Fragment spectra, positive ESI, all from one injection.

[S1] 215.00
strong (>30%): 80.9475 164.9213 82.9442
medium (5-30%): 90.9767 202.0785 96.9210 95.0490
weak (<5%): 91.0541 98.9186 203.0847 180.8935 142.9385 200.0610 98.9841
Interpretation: Reads as inorganic or metal-containing ion. A better scan would help confirm this. Confidence 0.78. RT 0.8 min.

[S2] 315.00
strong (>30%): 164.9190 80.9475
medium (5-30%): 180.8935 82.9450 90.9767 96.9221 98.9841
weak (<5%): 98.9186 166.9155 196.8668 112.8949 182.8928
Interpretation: Reads as inorganic or metal-containing ion. Confidence 0.80. RT 0.8 min.

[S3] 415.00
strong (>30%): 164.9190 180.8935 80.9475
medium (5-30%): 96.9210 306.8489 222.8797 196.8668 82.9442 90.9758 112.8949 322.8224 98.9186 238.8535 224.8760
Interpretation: Reads as inorganic or metal-containing ion. Confidence 0.80. RT 0.8 min.

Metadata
Run type: blank
Method: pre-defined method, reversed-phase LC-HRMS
